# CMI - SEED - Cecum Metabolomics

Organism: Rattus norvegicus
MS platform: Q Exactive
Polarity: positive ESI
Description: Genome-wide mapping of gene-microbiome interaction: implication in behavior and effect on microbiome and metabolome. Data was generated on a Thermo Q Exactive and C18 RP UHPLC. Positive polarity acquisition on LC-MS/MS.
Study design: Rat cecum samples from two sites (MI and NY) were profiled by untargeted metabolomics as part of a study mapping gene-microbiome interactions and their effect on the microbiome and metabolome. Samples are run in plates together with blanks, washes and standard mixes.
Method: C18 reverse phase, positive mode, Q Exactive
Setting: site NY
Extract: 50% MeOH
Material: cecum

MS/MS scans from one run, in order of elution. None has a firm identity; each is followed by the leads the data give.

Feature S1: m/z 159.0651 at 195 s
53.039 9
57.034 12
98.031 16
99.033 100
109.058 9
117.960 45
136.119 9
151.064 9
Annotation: Tentative composition C7H11O4+. A better scan would help confirm this.

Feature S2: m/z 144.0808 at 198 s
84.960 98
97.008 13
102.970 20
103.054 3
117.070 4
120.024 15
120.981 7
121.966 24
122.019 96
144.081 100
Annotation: Ion formula C10H10N+; adduct and structure open. Possibly formed in the source. Much of the strong signal is not assigned to this ion.

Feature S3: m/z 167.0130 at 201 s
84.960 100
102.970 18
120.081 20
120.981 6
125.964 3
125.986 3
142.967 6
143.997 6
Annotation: Probably not a sample metabolite as such: calcium adduct ion, CaC5H7N2O2+.

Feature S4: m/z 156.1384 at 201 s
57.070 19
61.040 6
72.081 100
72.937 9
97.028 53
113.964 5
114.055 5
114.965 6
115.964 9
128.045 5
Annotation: C9H18NO+; most likely C9H17NO as [M+H]+. No structure assigned.
Peak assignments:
  72.081: C4H10N+ (C5H8O lost)
  57.070: C4H9+ (C5H9NO lost)

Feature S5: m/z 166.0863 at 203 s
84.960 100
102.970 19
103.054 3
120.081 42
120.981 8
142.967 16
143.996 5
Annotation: Ion formula C9H12NO2+; adduct and structure open. Much of the strong signal is not assigned to this ion.

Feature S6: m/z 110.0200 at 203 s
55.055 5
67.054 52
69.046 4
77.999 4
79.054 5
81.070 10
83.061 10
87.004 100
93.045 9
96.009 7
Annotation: Probably not a sample metabolite as such: magnesium adduct ion, MgC2H4N3O+. A better scan would help confirm this.

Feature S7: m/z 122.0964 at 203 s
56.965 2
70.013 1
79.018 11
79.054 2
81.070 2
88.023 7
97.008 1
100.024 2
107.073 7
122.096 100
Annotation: C8H12N+; most likely C8H11N as [M+H]+. No structure assigned.

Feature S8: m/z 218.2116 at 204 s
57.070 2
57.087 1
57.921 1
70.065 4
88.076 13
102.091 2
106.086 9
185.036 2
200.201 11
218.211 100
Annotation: [M+H]+ of C12H27NO2; best candidate, uncertain: 2-[2-hydroxyethyl(octyl)amino]ethanol, CCCCCCCCN(CCO)CCO. Likely class: Organonitrogen compounds.
Peak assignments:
  218.211: precursor
  200.201: C12H26NO+ (H2O lost)
  106.086: C4H12NO2+
  102.091: C5H12NO+
  88.076: C4H10NO+
  70.065: C4H8N+
  57.070: C4H9+
Chance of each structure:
  2-[2-hydroxyethyl(octyl)amino]ethanol, CCCCCCCCN(CCO)CCO as [M+H]+ (0.57)
  Dodecanoic acid, CCCCCCCCCCCC(=O)O as [M+NH4]+ (0.07)
  other (0.36)

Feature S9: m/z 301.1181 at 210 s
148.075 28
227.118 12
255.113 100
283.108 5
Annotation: C16H17N2O4+; most likely C16H16N2O4 as [M+H]+. No structure assigned.
Peak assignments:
  283.108: C16H15N2O3+ (H2O lost)
  255.113: C15H15N2O2+ (CH2O2 lost)
  227.118: C14H15N2O+ (C2H2O3 lost)
  148.075: C9H10NO+

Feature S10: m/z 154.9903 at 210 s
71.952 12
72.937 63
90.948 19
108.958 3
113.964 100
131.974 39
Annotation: Likely inorganic or metal-containing ion.

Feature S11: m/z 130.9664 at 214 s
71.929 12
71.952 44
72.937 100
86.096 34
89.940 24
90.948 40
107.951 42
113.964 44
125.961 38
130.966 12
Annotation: Likely inorganic or metal-containing ion.

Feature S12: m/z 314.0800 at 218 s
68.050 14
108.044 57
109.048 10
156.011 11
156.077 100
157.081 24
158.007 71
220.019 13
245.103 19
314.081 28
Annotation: Small ions: 156.077 C6H10N3O2+, 108.044 C6H6NO+, 68.050 C4H6N+.

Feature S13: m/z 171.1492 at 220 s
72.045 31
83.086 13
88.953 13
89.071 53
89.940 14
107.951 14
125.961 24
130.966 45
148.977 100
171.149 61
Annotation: Tentative composition C9H19N2O+. Much of the strong signal is not assigned to this ion.

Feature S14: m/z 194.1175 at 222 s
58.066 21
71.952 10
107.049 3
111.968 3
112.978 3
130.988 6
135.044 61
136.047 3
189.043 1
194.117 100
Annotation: C11H16NO2+; most likely C11H16NO2 as [M]+. No structure assigned.
Peak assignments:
  194.117: precursor
  135.044: C8H7O2+ (C3H9N lost)
  107.049: C7H7O+ (C4H9NO lost)
  58.066: C3H8N+
Chance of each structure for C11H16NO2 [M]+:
  (4-carboxyphenyl)methyl-trimethylazanium, C[N+](C)(C)Cc1ccc(C(=O)O)cc1 (0.48)
  (3-carboxyphenyl)methyl-trimethylazanium, C[N+](C)(C)Cc1cccc(C(=O)O)c1 (0.03)
  other (0.49)

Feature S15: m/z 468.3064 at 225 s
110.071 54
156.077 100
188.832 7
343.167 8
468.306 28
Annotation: Tentative composition C24H42N3O6+. Likely class: Carboxylic acids and derivatives.
Peak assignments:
  468.306: precursor
  156.077: C6H10N3O2+
  110.071: C5H8N3+

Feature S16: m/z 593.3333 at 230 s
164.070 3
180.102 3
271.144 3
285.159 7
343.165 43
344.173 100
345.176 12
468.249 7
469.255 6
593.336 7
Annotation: C33H45N4O6+; most likely C33H44N4O6 as [M+H]+. No structure assigned. Likely class: Tetrapyrroles and derivatives.
Peak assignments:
  593.336: precursor
  468.249: C26H34N3O5+
  344.173: C19H24N2O4+•
  343.165: C19H23N2O4+
  285.159: C17H21N2O2+
Chance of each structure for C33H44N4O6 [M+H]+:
  CCC1=C(C)C(Cc2[nH]c(C=C3N=C(CC4NC(=O)C(C)C4CC)C(C)=C3CCC(=O)O)c(CCC(=O)O)c2C)NC1=O (in silico) (0.16)
  other (0.84)

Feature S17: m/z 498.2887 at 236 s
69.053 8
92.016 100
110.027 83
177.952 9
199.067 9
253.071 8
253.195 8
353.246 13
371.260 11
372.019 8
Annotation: Tentative composition C26H44NO6S+. Likely class: Steroids and steroid derivatives.
Peak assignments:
  371.260: C21H39O3S+
  353.246: C24H33O2+
  253.195: C19H25+
  253.071: C12H13O6+
  110.027: C2H8NO2S+
  92.016: C2H6NOS+

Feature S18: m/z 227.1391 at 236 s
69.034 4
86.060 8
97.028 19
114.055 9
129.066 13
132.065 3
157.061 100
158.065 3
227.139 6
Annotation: [M+H]+ of C11H18N2O3; best candidate, uncertain: pentobarbital, CCCC(C)C1(CC)C(=O)NC(=O)NC1=O. Likely class: Azolidines.
Peak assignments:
  227.139: precursor
  157.061: C6H9N2O3+ (C5H10 lost)
  129.066: C5H9N2O2+ (C6H10O lost)
  114.055: C5H8NO2+
  97.028: C5H5O2+
  86.060: C4H8NO+
  69.034: C4H5O+
Chance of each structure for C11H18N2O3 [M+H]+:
  pentobarbital, CCCC(C)C1(CC)C(=O)NC(=O)NC1=O (0.57)
  5-ethyl-5-pentan-3-yl-1,3-diazinane-2,4,6-trione, CCC(CC)C1(CC)C(=O)NC(=O)NC1=O (0.06)
  Amobarbital, CCC1(CCC(C)C)C(=O)N=C(O)NC1=O (0.06)
  5-ethyl-1-pentan-2-yl-1,3-diazinane-2,4,6-trione, CCCC(C)N1C(=O)NC(=O)C(CC)C1=O (0.05)
  other (0.26)

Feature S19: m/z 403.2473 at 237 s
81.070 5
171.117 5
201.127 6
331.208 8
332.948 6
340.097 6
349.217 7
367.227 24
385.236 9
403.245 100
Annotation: Losses from the precursor: H2O to 385.236, 2 H2O to 367.227, 3 H2O to 349.217. Small ions: 171.117 C13H15+, 81.070 C6H9+.

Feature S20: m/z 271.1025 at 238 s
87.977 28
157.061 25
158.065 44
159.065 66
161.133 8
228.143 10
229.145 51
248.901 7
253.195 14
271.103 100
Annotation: Small ions: 157.061 C6H9N2O3+.

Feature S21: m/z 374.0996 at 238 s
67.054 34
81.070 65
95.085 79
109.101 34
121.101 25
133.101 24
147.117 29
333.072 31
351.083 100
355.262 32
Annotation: Small ions: 147.117 C11H15+, 133.101 C10H13+, 121.101 C9H13+, 109.101 C8H13+, 95.085 C7H11+, 81.070 C6H9+, 67.054 C5H7+.

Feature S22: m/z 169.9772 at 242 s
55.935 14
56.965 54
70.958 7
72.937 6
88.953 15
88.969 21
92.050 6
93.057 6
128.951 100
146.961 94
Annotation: Likely inorganic or metal-containing ion.

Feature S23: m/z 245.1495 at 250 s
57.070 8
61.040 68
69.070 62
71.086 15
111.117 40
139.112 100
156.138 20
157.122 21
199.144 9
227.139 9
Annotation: [M+H]+ of C11H20N2O4; best candidate, uncertain: 2-(carbamoylcarbamoyl)-2-ethyl-3-methylhexanoic acid, CCCC(C)C(CC)(C(=O)O)C(=O)NC(N)=O. Likely class: Carboxylic acids and derivatives.
Peak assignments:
  227.139: C11H19N2O3+ (H2O lost)
  199.144: C10H19N2O2+ (CH2O2 lost)
  157.122: C9H17O2+ (C2H4N2O2 lost)
  156.138: C9H18NO+ (C2H3NO3 lost)
  139.112: C9H15O+
  111.117: C8H15+
  71.086: C5H11+
  69.070: C5H9+
  57.070: C4H9+
Chance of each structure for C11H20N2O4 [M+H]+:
  2-(carbamoylcarbamoyl)-2-ethyl-3-methylhexanoic acid, CCCC(C)C(CC)(C(=O)O)C(=O)NC(N)=O (0.67)
  other (0.33)

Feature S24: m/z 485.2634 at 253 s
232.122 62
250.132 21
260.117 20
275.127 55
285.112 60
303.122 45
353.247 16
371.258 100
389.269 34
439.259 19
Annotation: Losses from the precursor: CH2O2 to 439.259.

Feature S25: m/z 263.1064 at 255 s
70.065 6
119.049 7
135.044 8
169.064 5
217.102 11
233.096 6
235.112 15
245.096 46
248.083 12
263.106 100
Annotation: Tentative formulas, best first: C10H19N2O4S+ (82% of fragment height). Losses from the precursor: H2O to 245.096, CO to 235.112, CH2O to 233.096. Small ions: 70.065 C4H8N+.

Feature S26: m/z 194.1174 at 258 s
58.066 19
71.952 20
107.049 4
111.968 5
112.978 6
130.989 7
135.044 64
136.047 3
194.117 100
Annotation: C11H16NO2+; most likely C11H16NO2 as [M]+. No structure assigned.
Peak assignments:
  194.117: precursor
  135.044: C8H7O2+ (C3H9N lost)
  107.049: C7H7O+ (C4H9NO lost)
  58.066: C3H8N+
Chance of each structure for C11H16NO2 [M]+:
  (4-carboxyphenyl)methyl-trimethylazanium, C[N+](C)(C)Cc1ccc(C(=O)O)cc1 (0.48)
  (3-carboxyphenyl)methyl-trimethylazanium, C[N+](C)(C)Cc1cccc(C(=O)O)c1 (0.03)
  other (0.49)

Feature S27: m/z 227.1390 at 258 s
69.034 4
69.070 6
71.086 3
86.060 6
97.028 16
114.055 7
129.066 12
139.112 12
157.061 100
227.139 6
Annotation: [M+H]+ of C11H18N2O3, probably pentobarbital, CCCC(C)C1(CC)C(=O)NC(=O)NC1=O. Likely class: Diazines.
Peak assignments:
  227.139: precursor
  157.061: C6H9N2O3+ (piece *C1(CC)C(=O)NC(=O)NC1=O)
  139.112: C9H15O+ (C2H4N2O2 lost)
  129.066: C5H9N2O2+ (C6H10O lost)
  114.055: C5H8NO2+
  97.028: C5H5O2+
  86.060: C4H8NO+
  69.070: C5H9+
  69.034: C4H5O+
Chance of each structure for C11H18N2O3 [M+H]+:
  pentobarbital, CCCC(C)C1(CC)C(=O)NC(=O)NC1=O (0.83)
  5-ethyl-5-pentan-3-yl-1,3-diazinane-2,4,6-trione, CCC(CC)C1(CC)C(=O)NC(=O)NC1=O (0.04)
  Amobarbital, CCC1(CCC(C)C)C(=O)N=C(O)NC1=O (0.03)
  other (0.10)

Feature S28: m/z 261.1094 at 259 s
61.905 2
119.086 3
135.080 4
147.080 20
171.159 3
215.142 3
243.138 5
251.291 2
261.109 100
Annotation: C13H18NaO4+; most likely C13H18O4 as [M+Na]+. No structure assigned.
Peak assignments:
  261.109: precursor
  147.080: C10H11O+
  135.080: C9H11O+
  119.086: C9H11+

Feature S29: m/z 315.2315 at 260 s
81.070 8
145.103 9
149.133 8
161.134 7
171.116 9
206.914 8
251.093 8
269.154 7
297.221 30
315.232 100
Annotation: C21H31O2+; most likely C21H30O2 as [M+H]+. No structure assigned.

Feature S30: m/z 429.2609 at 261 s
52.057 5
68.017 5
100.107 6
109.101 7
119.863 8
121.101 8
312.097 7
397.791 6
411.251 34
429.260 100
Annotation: Tentative composition C24H38NaO5+.
Peak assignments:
  429.260: precursor
  411.251: C24H36NaO4+ (H2O lost)
  121.101: C9H13+
  109.101: C8H13+

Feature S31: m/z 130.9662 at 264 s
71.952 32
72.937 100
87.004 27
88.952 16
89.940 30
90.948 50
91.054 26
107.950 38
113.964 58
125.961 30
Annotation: Likely inorganic or metal-containing ion.

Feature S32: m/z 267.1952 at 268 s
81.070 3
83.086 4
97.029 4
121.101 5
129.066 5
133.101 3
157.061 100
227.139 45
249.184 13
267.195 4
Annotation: Tentative composition C16H27O3+. Much of the strong signal is not assigned to this ion.

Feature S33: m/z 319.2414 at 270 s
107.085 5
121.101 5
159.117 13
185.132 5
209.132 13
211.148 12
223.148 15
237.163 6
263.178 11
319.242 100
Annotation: Tentative composition C24H31+.
Peak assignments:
  319.242: precursor
  237.163: C18H21+ (C6H10 lost)
  223.148: C17H19+ (C7H12 lost)
  211.148: C16H19+
  209.132: C16H17+
  185.132: C14H17+
  159.117: C12H15+
  121.101: C9H13+
  107.085: C8H11+

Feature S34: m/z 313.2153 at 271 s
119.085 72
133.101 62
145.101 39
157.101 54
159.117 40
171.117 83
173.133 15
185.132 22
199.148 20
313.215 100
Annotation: Tentative composition C21H29O2+.
Peak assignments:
  313.215: precursor
  199.148: C15H19+
  185.132: C14H17+
  173.133: C13H17+
  171.117: C13H15+
  159.117: C12H15+
  157.101: C12H13+
  145.101: C11H13+
  133.101: C10H13+
  119.085: C9H11+
